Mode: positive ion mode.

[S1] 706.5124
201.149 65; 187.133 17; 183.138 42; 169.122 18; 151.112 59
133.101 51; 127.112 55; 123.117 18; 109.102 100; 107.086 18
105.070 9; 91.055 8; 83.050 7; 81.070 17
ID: Small ions: 169.122 C10H17O2+, 151.112 C10H15O+, 133.101 C10H13+, 127.112 C8H15O+, 123.117 C9H15+, 109.102 C8H13+, 107.086 C8H11+, 105.070 C8H9+, 91.055 C7H7+, 83.050 C5H7O+, 81.070 C6H9+. Formula candidates: C37H72NO11+ (score 0.15, explains 100%). Eluted at 848 s.

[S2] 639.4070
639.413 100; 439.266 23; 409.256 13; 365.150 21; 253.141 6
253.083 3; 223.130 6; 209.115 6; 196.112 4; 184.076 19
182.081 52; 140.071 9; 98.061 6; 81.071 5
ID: Small ions: 140.071 C7H10NO2+, 98.061 C5H8NO+, 81.071 C6H9+. Eluted at 820 s.

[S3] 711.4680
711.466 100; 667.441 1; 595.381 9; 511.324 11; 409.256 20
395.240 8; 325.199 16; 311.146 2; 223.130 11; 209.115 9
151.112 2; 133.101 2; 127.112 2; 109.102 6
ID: Small ions: 151.112 C10H15O+, 133.101 C10H13+, 127.112 C8H15O+, 109.102 C8H13+. Eluted at 848 s.

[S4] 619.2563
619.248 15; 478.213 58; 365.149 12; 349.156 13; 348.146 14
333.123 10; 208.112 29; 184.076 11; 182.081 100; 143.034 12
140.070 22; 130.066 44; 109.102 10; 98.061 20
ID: Small ions: 130.066 C9H8N+, 109.102 C8H13+, 98.061 C5H8NO+. Possible markers: 130.066 (indole methylene). Eluted at 865 s.

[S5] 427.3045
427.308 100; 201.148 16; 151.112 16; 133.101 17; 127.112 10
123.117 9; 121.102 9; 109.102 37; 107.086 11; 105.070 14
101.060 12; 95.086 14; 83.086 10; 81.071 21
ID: Small ions: 151.112 C10H15O+, 133.101 C10H13+, 127.112 C8H15O+, 123.117 C9H15+, 121.102 C9H13+, 109.102 C8H13+, 107.086 C8H11+, 105.070 C8H9+, 101.060 C5H9O2+, 95.086 C7H11+, 83.086 C6H11+, 81.071 C6H9+. Formula candidates: C24H43O6+ (score 0.23, explains 79%). Eluted at 840 s.

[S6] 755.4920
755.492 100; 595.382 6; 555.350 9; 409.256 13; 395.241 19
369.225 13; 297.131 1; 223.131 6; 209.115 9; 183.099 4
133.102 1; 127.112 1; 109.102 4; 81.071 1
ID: Small ions: 133.102 C10H13+, 127.112 C8H15O+, 109.102 C8H13+, 81.071 C6H9+. Formula candidates: C39H72NaO12+ (score 0.11, explains 98%). Eluted at 820 s.

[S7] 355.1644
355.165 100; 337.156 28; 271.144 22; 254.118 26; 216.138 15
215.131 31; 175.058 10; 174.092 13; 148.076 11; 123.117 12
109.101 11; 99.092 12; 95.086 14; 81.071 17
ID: Best ion formula, uncertain: C20H23N2O4+. Eluted at 851 s.
Assigned peaks: m/z 81.071 C6H9+; m/z 95.086 C7H11+; m/z 99.092 C5H11N2+; m/z 109.101 C8H13+; m/z 123.117 C9H15+; m/z 148.076 C9H10NO+; m/z 174.092 C11H12NO+; m/z 215.131 C14H17NO+•; m/z 216.138 C14H18NO+; m/z 254.118 C16H16NO2+; m/z 271.144 C16H19N2O2+ loss of C4H4O2; m/z 337.156 C20H21N2O3+ loss of H2O; m/z 355.165 C20H23N2O4+ precursor

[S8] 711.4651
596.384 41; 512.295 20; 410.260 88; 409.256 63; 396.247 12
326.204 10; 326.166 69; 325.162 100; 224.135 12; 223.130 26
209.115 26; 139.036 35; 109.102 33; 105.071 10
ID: Small ions: 109.102 C8H13+, 105.071 C8H9+. Eluted at 828 s.

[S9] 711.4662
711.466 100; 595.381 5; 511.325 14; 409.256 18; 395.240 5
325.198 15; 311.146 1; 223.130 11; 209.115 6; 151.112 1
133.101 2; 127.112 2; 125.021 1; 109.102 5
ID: Small ions: 151.112 C10H15O+, 133.101 C10H13+, 127.112 C8H15O+, 109.102 C8H13+. Formula candidates: C37H68NaO11+ (score 0.12, explains 97%). Eluted at 832 s.

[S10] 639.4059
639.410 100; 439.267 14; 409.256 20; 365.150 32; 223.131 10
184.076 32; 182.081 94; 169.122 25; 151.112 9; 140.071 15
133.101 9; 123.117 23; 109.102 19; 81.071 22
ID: Small ions: 169.122 C10H17O2+, 151.112 C10H15O+, 140.071 C7H10NO2+, 133.101 C10H13+, 123.117 C9H15+, 109.102 C8H13+, 81.071 C6H9+. Eluted at 836 s.

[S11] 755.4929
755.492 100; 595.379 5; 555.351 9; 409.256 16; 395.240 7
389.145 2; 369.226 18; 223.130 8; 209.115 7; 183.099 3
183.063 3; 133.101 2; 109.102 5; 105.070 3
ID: Small ions: 133.101 C10H13+, 109.102 C8H13+, 105.070 C8H9+. Eluted at 816 s.

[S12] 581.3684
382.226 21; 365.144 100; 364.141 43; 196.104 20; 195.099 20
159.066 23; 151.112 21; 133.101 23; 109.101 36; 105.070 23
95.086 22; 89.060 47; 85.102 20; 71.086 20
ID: Best ion formula, uncertain: C32H53O9+. Eluted at 831 s.
Assigned peaks: m/z 71.086 C5H11+; m/z 85.102 C6H13+; m/z 95.086 C7H11+; m/z 105.070 C8H9+; m/z 109.101 C8H13+; m/z 133.101 C10H13+; m/z 151.112 C10H15O+; m/z 159.066 C7H11O4+

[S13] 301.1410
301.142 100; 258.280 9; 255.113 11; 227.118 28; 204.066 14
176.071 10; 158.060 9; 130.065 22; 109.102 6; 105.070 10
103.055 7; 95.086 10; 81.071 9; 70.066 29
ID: Small ions: 130.065 C9H8N+, 109.102 C8H13+, 105.070 C8H9+, 103.055 C8H7+, 95.086 C7H11+, 81.071 C6H9+, 70.066 C4H8N+. Possible markers: 130.065 (indole methylene), 70.066 (proline immonium). Eluted at 812 s.

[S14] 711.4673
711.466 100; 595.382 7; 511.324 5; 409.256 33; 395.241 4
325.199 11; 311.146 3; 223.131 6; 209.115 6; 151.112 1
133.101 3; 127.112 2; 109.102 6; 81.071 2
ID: Small ions: 133.101 C10H13+, 127.112 C8H15O+, 109.102 C8H13+. Formula candidates: C37H68NaO11+ (score 0.10, explains 98%). Eluted at 844 s.

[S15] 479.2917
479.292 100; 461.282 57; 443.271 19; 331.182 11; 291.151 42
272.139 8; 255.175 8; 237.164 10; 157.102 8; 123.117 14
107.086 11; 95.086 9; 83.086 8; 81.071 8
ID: Neutral losses: H2O to 461.282, 2 H2O to 443.271. Small ions: 157.102 C12H13+, 123.117 C9H15+, 107.086 C8H11+, 95.086 C7H11+, 83.086 C6H11+. Formula candidates: C29H39N2O4+ (score 0.36, explains 84%). Eluted at 821 s.

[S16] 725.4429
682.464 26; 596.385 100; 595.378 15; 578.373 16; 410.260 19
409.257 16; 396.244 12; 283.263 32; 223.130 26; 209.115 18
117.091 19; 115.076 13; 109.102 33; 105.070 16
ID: Small ions: 117.091 C6H13O2+, 115.076 C6H11O2+, 109.102 C8H13+, 105.070 C8H9+. Eluted at 860 s.

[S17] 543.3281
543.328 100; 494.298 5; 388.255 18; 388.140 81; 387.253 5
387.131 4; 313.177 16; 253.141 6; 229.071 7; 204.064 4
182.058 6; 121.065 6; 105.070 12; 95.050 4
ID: Small ions: 121.065 C8H9O+, 105.070 C8H9+. Eluted at 833 s.

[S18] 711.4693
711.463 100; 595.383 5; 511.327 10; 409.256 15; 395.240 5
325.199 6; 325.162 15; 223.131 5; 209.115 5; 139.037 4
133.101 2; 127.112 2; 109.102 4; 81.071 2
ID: Small ions: 133.101 C10H13+, 127.112 C8H15O+, 109.102 C8H13+, 81.071 C6H9+. Eluted at 823 s.

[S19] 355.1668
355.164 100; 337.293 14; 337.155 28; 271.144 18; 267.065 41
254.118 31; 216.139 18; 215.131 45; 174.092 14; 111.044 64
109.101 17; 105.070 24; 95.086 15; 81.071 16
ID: Small ions: 111.044 C6H7O2+, 109.101 C8H13+, 105.070 C8H9+, 95.086 C7H11+, 81.071 C6H9+. Eluted at 842 s.

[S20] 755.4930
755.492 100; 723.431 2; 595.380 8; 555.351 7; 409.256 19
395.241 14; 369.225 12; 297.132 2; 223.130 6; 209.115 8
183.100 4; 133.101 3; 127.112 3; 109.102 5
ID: Small ions: 133.101 C10H13+, 127.112 C8H15O+, 109.102 C8H13+. Eluted at 822 s.

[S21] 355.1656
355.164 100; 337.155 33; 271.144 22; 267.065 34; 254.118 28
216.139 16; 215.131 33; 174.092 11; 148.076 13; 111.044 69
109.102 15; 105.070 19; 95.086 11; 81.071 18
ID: Likely formula C20H22N2O4 ([M+H]+, ion C20H23N2O4+). This scan alone may not settle the call. Eluted at 841 s.
Chance of each structure for C20H22N2O4 [M+H]+: Asperorydine H, CNc1cccc2c1C(=O)C1C3C(O)=C(C(C)=O)C(=O)N3C(C)(C)C1C2, p=0.40; none of these, p=0.60
Assigned peaks: m/z 81.071 C6H9+; m/z 95.086 C7H11+; m/z 105.070 C8H9+; m/z 109.102 C8H13+; m/z 111.044 C6H7O2+; m/z 148.076 C9H10NO+; m/z 174.092 C11H12NO+; m/z 215.131 C14H17NO+•; m/z 216.139 C14H18NO+; m/z 254.118 C16H16NO2+; m/z 267.065 C16H11O4+ loss of C4H12N2; m/z 271.144 C16H19N2O2+ loss of C4H4O2; m/z 337.155 C20H21N2O3+ loss of H2O; m/z 355.164 C20H23N2O4+ precursor

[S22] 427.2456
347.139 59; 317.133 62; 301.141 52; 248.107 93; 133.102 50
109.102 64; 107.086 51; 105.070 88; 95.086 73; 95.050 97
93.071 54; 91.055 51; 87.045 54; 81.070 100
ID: Best ion formula, uncertain: C24H36NaO5+. Eluted at 825 s.
Assigned peaks: m/z 81.070 C6H9+; m/z 87.045 C4H7O2+; m/z 91.055 C7H7+; m/z 93.071 C7H9+; m/z 95.050 C6H7O+; m/z 95.086 C7H11+; m/z 105.070 C8H9+; m/z 107.086 C8H11+; m/z 109.102 C8H13+; m/z 133.102 C10H13+; m/z 301.141 C16H22NaO4+

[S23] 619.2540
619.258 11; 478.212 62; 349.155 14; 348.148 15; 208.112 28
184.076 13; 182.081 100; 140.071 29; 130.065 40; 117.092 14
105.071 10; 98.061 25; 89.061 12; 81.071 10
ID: Small ions: 140.071 C7H10NO2+, 130.065 C9H8N+, 117.092 C6H13O2+, 105.071 C8H9+, 98.061 C5H8NO+, 81.071 C6H9+. Possible markers: 130.065 (indole methylene). Eluted at 858 s.

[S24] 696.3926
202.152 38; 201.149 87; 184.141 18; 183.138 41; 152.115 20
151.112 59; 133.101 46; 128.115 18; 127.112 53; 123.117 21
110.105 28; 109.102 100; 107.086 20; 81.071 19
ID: Best ion formula, uncertain: C36H58NO12+. Another ion of the same compound would help confirm this. Eluted at 815 s.
Assigned peaks: m/z 81.071 C6H9+; m/z 107.086 C8H11+; m/z 109.102 C8H13+; m/z 123.117 C9H15+; m/z 127.112 C8H15O+; m/z 133.101 C10H13+; m/z 151.112 C10H15O+; m/z 183.138 C11H19O2+; m/z 201.149 C11H21O3+

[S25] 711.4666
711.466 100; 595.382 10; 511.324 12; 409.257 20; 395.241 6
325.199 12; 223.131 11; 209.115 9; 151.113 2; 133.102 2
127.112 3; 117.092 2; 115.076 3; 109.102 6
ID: Small ions: 151.113 C10H15O+, 133.102 C10H13+, 127.112 C8H15O+, 117.092 C6H13O2+, 115.076 C6H11O2+, 109.102 C8H13+. Formula candidates: C37H68NaO11+ (score 0.14, explains 97%). Eluted at 851 s.

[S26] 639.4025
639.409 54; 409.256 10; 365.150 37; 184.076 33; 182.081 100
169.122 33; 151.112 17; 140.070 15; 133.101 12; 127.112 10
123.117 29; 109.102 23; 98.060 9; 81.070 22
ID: Small ions: 151.112 C10H15O+, 133.101 C10H13+, 127.112 C8H15O+, 123.117 C9H15+, 109.102 C8H13+, 98.060 C5H8NO+, 81.070 C6H9+. Eluted at 837 s.

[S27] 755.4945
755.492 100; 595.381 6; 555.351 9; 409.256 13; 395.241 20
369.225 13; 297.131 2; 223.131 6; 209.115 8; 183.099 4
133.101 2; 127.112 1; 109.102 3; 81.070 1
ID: Small ions: 133.101 C10H13+, 127.112 C8H15O+, 109.102 C8H13+, 81.070 C6H9+. Eluted at 820 s.

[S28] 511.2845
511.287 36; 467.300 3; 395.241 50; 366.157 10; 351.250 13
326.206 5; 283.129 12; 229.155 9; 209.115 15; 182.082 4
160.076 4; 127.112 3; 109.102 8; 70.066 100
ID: Small ions: 109.102 C8H13+, 70.066 C4H8N+. Possible markers: 70.066 (proline immonium). Eluted at 814 s.

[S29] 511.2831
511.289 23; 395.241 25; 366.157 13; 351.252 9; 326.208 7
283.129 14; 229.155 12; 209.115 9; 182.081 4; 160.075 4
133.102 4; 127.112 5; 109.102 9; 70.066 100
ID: Small ions: 127.112 C8H15O+, 109.102 C8H13+, 70.066 C4H8N+. Possible markers: 70.066 (proline immonium). Eluted at 815 s.

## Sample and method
Organism listed for the study: Streptomyces
Mass spectrometer: Q Exactive
Extract: methanol
Genotype: wild type
Dataset: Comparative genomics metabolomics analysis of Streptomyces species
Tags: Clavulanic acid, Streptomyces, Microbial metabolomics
